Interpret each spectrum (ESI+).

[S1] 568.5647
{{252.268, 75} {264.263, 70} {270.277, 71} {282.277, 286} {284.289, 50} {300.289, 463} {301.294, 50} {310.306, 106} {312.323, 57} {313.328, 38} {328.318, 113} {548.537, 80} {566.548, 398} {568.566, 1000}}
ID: Likely the lipid Cer 36:0;O2 (C36H73NO3, [M+H]+). Retention time: 683 s.
Peak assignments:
  568.566 = C36H74NO3+ precursor
  328.318 = C20H42NO2+
  312.323 = C20H42NO+
  310.306 = C20H40NO+
  300.289 = C18H38NO2+
  282.277 = C18H36NO+
  270.277 = C17H36NO+
  252.268 = C17H34N+

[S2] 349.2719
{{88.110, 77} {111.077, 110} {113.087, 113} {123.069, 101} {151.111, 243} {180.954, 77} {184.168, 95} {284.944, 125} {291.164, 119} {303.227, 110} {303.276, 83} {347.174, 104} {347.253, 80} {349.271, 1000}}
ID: Ion formula probably C22H37O3+. Retention time: 686 s.

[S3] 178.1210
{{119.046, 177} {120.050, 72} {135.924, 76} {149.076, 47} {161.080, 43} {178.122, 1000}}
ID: Ion formula probably C11H16NO+. A better scan would help confirm this. Retention time: 686 s.

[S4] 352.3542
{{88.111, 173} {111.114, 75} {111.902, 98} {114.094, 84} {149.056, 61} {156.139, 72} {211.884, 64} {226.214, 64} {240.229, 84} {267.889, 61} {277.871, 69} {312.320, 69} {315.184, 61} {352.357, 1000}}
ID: Ion formula probably C23H46NO+. A better scan would help confirm this. Retention time: 687 s.

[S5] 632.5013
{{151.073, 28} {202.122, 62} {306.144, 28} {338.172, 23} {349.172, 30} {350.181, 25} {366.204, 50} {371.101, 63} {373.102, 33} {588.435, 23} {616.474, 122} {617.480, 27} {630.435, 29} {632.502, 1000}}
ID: Unassigned. Retention time: 688 s.

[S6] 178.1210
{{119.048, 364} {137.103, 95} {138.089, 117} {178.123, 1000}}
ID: Ion formula probably C11H16NO+. Retention time: 689 s.
Peak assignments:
  178.123 = C11H16NO+ precursor
  138.089 = C8H12NO+ (loss of C3H4)
  119.048 = C8H7O+ (loss of C3H9N)

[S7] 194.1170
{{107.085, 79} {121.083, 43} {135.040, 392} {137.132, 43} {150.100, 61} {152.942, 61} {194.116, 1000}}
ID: Ion formula probably C11H16NO2+. Retention time: 689 s.

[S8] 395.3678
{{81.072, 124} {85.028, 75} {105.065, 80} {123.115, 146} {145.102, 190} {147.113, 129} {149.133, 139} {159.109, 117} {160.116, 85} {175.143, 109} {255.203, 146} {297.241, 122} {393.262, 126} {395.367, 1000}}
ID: Ion formula probably C29H47+. A better scan would help confirm this. Retention time: 691 s.

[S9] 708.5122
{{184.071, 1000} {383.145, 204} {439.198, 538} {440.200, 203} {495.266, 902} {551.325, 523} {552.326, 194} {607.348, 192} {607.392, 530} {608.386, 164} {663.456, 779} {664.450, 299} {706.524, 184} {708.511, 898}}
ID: Mass differences fit C2H7N to 663.456. Ranked ion formulas (unconfirmed): C37H75NO9P+ (78% of fragment height). Retention time: 692 s.

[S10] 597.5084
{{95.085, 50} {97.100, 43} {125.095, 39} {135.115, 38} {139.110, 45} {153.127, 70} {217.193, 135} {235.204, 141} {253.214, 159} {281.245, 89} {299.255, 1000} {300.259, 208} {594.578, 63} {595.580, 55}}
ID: Ion formula probably C36H69O6+. Retention time: 698 s.
Peak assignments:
  299.255 = C18H35O3+
  281.245 = C18H33O2+
  253.214 = C16H29O2+
  235.204 = C16H27O+
  217.193 = C16H25+
  153.127 = C10H17O+
  139.110 = C9H15O+
  97.100 = C7H13+
  95.085 = C7H11+

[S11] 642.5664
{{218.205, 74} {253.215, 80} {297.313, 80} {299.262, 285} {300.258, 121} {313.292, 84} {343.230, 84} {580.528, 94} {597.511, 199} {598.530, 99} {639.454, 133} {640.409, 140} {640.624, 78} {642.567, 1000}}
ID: Ion formula probably C38H76NO6+. A better scan would help confirm this. Retention time: 699 s.

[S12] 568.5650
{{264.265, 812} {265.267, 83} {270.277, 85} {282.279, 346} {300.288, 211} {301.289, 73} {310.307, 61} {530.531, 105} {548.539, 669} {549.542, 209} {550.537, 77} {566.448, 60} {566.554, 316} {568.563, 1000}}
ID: A weak lead: Cer 36:0;O2, C36H73NO3, [M+H]+. Retention time: 701 s.
Peak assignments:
  568.563 = C36H74NO3+ precursor
  310.307 = C20H40NO+
  300.288 = C18H38NO2+
  282.279 = C18H36NO+
  270.277 = C17H36NO+
  264.265 = C18H34N+

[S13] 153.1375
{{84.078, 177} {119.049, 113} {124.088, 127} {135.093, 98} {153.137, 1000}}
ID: Ion formula probably C9H17N2+. A better scan would help confirm this. Retention time: 701 s.

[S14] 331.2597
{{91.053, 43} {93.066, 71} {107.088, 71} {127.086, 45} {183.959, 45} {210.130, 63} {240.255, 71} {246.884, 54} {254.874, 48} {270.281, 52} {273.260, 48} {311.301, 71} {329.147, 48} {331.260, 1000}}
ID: Ion formula probably C22H35O2+. A better scan would help confirm this. Retention time: 702 s.

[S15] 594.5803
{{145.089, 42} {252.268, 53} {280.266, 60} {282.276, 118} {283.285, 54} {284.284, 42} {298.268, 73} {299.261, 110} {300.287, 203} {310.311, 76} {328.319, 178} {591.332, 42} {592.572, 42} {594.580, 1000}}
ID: Ranked ion formulas (unconfirmed): C38H76NO3+ (46% of fragment height). If right, neutral C38H75NO3, [M+H]+. If C38H76NO3+: assigned ions: 328.319 C20H42NO2+, 300.287 C18H38NO2+, 282.276 C18H36NO+, 252.268 C17H34N+. Retention time: 702 s.

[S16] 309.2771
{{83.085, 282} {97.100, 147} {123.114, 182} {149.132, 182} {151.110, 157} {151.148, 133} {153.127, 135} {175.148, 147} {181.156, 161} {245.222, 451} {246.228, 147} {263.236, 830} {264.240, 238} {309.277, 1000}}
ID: A weak lead: FA 18:2 ethyl ester, C20H36O2, [M+H]+. Retention time: 703 s.
Peak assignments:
  309.277 = C20H37O2+ precursor
  263.236 = C18H31O+ (loss of C2H6O)
  245.222 = C18H29+ (loss of C2H8O2)
  181.156 = C12H21O+
  153.127 = C10H17O+
  151.148 = C11H19+
  151.110 = C10H15O+
  149.132 = C11H17+
  97.100 = C7H13+
  83.085 = C6H11+

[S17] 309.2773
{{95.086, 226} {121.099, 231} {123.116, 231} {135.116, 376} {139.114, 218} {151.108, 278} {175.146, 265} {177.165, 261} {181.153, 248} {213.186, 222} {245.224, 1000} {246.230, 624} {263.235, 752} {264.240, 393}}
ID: Mass differences fit C2H6O to 263.235. Ranked ion formulas (unconfirmed): C20H37O2+ (49% of fragment height). If right, neutral C20H36O2, [M+H]+. If C20H37O2+: fragments: 263.235 C18H31O+, 245.224 C18H29+, 135.116 C10H15+, 123.116 C9H15+, 121.099 C9H13+, 95.086 C7H11+. Retention time: 704 s.

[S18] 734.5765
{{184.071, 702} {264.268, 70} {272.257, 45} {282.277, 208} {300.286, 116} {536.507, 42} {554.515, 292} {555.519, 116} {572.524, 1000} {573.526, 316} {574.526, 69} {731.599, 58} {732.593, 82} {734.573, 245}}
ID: Mass differences fit C6H10O5 to 572.524, C6H12O6 to 554.515. Retention time: 708 s.

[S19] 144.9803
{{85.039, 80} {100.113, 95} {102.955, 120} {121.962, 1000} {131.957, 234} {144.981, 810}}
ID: Reads as inorganic or metal-containing ion. A better scan would help confirm this. Retention time: 711 s.

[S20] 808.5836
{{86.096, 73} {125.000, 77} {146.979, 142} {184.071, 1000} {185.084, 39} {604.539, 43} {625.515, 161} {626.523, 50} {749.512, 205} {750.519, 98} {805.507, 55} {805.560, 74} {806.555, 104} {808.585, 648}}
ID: A weak lead: PC 38:5, C46H82NO8P, [M+H]+. A better scan would help confirm this. Retention time: 712 s.
Peak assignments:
  808.585 = C46H83NO8P+ precursor
  749.512 = C43H74O8P+ (loss of C3H9N)
  184.071 = C5H15NO4P+
  125.000 = C2H6O4P+
  86.096 = C5H12N+

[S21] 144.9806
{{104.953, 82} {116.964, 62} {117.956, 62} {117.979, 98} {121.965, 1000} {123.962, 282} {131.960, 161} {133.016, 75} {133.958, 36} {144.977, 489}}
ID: Reads as inorganic or metal-containing ion. Retention time: 713 s.

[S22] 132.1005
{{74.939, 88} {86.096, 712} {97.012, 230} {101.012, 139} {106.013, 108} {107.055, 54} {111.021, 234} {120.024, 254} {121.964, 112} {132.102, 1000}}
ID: Ion C6H14NO2+, likely [M+H]+ of C6H13NO2; structure open. Retention time: 714 s.

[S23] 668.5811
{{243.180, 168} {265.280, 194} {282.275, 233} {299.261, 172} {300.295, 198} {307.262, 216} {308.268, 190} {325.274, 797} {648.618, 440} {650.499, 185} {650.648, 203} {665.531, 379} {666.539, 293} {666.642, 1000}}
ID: Ion formula probably C40H78NO6+. A better scan would help confirm this. Much of the strong signal is not assigned to this ion. Retention time: 724 s.

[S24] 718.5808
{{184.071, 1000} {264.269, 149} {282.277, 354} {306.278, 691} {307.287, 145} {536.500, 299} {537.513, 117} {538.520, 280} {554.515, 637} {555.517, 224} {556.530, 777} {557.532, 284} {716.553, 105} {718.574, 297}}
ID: Mass differences fit C6H10O5 to 556.530, C6H12O6 to 538.520. Ranked ion formulas (unconfirmed): C39H81N3O6P+ (84% of fragment height). Retention time: 725 s.

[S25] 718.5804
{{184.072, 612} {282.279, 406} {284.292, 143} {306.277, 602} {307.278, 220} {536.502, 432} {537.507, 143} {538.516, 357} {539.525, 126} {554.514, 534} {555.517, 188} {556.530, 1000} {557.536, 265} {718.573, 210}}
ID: Mass differences fit C6H10O5 to 556.530, C6H12O6 to 538.516. Retention time: 726 s.

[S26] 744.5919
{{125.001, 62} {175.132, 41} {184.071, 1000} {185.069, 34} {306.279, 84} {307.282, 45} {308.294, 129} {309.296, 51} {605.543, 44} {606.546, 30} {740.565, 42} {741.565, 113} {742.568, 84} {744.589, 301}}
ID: A weak lead: PC O-34:2, C42H82NO7P, [M+H]+. Retention time: 727 s.
Peak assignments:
  744.589 = C42H83NO7P+ precursor
  605.543 = C39H73O4+
  308.294 = C20H38NO+
  306.279 = C20H36NO+
  184.071 = C5H15NO4P+
  175.132 = C9H19O3+

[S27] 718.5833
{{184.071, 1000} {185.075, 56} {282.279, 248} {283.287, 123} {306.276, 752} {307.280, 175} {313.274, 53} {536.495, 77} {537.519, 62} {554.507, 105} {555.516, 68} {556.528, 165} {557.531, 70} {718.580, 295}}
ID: Ion formula probably C39H81N3O6P+. Retention time: 728 s.
Peak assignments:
  718.580 = C39H81N3O6P+ precursor
  306.276 = C20H36NO+
  282.279 = C18H36NO+

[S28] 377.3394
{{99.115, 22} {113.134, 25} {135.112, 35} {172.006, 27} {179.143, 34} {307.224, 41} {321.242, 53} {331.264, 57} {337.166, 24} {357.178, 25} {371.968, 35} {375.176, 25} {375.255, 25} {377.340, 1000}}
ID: Ion formula probably C25H45O2+. A better scan would help confirm this. Retention time: 729 s.

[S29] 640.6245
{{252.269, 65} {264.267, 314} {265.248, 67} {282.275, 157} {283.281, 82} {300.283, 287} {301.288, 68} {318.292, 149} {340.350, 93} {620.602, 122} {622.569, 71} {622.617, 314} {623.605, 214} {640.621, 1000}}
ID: A weak lead: Cer 40:0;O3, C40H81NO4, [M+H]+. Retention time: 732 s.

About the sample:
Organism: Mus musculus
Acquired on: maXis
Preparation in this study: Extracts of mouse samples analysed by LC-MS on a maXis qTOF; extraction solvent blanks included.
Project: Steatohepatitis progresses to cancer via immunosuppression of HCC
